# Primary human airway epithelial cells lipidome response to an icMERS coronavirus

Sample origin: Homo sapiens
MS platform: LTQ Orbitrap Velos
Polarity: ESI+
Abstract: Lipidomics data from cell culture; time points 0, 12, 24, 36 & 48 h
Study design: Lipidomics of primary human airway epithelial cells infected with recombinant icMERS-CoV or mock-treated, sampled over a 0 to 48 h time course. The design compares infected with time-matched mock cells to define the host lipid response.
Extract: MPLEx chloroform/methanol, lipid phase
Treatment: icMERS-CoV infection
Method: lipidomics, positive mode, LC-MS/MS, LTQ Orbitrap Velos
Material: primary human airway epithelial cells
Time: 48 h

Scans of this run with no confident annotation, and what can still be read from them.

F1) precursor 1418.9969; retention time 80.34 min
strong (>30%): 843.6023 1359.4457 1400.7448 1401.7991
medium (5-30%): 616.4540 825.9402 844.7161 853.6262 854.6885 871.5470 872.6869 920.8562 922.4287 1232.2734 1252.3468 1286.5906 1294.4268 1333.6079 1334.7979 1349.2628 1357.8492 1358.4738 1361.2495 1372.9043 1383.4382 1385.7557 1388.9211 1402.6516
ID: Tentative composition C77H146NO17P2+.

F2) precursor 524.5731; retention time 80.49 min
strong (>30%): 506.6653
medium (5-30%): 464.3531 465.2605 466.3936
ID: Tentative composition C35H74NO+.

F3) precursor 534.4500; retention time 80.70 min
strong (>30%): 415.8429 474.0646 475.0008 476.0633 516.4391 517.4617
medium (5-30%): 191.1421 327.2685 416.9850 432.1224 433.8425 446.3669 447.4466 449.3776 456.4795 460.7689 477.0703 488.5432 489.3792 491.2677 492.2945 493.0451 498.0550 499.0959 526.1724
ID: Tentative composition C33H60NO4+.

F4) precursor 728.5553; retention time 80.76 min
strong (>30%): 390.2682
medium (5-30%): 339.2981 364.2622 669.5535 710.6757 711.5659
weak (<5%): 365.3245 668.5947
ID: The ion is C41H79NO7P+. This scan alone may not settle the call.
Peak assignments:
- 364.2622: C25H34NO+
- 669.5535: C40H78O5P+ (CHNO2 lost)

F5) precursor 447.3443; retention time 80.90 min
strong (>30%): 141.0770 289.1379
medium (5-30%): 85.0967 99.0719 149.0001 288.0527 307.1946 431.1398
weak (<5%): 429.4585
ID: Tentative composition C28H47O4+. This scan alone may not settle the call. Much of the strong signal is not assigned to this ion.

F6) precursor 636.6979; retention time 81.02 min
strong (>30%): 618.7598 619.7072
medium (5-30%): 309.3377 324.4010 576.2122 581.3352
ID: Reads as inorganic or metal-containing ion.

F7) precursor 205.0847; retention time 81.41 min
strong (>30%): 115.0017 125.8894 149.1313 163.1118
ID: Tentative composition C12H13O3+.

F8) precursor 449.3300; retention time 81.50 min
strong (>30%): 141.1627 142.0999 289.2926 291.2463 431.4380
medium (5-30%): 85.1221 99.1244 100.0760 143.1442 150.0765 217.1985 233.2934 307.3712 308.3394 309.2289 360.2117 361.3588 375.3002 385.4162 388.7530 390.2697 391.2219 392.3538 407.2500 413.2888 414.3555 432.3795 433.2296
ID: Small ions: 141.1627 C10H21+, 100.0760 C5H10NO+.

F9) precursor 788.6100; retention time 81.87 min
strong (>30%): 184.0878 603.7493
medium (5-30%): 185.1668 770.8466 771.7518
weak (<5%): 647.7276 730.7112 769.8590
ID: Tentatively the lipid PC 36:1 (C44H86NO8P, [M+H]+).

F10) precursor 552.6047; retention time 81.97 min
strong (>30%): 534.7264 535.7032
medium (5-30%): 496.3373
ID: Tentative composition C37H78NO+.

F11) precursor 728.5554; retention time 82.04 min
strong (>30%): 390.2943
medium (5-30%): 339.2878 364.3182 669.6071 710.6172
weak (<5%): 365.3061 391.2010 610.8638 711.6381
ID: Tentative composition C41H79NO7P+.

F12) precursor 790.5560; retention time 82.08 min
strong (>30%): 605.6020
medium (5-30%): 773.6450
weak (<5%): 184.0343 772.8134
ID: Ion C42H81NO10P+, likely [M+H]+ of C42H80NO10P; structure open. Likely class: Glycerophospholipids. This scan alone may not settle the call.

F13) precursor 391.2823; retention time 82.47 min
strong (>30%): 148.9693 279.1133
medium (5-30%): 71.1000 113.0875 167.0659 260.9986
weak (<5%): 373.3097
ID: Tentative composition C24H39O4+. This scan alone may not settle the call. Much of the strong signal is not assigned to this ion.

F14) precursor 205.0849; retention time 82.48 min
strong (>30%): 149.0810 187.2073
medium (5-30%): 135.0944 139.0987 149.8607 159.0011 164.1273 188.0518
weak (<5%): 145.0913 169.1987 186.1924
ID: Tentative composition C12H13O3+. This scan alone may not settle the call. Much of the strong signal is not assigned to this ion.

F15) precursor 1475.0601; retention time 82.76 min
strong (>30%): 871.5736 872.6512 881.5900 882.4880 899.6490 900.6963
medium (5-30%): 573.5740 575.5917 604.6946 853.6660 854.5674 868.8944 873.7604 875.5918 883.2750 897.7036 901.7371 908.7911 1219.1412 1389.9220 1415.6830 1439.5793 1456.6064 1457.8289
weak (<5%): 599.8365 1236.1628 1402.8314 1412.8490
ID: Tentative composition C81H154NO17P2+. Much of the strong signal is not assigned to this ion.

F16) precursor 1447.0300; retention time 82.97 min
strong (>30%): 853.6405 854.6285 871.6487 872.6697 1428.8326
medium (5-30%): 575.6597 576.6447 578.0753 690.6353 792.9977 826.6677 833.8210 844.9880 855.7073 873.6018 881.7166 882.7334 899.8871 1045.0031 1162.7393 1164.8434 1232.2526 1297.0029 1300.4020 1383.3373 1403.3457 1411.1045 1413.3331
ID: Tentative composition C79H150NO17P2+. Much of the strong signal is not assigned to this ion.

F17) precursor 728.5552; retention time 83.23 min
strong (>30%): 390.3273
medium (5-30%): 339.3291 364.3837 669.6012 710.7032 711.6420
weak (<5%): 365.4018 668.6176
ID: Ion C41H79NO7P+, likely [M+H]+ of C41H78NO7P; structure open. This scan alone may not settle the call.

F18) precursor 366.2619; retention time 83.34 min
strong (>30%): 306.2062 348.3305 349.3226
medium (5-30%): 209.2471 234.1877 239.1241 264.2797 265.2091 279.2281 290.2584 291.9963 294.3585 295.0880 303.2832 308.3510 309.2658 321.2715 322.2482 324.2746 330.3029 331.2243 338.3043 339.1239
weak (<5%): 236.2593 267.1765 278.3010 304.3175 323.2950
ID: Tentative composition C21H36NO4+. Much of the strong signal is not assigned to this ion.

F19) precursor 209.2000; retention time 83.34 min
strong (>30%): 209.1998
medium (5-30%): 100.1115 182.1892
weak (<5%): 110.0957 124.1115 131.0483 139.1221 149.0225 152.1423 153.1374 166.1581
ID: Ion C13H25N2+, likely [M+H]+ of C13H24N2; structure open.
Peak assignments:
- 100.1115: C6H14N+
- 110.0957: C7H12N+ (C6H13N lost)
- 124.1115: C8H14N+ (C5H11N lost)
- 139.1221: C8H15N2+ (C5H10 lost)
- 152.1423: C10H18N+ (C3H7N lost)
- 153.1374: C9H17N2+ (C4H8 lost)
- 166.1581: C11H20N+ (C2H5N lost)
- 182.1892: C12H24N+ (HCN lost)
- 209.1998: C13H25N2+ precursor
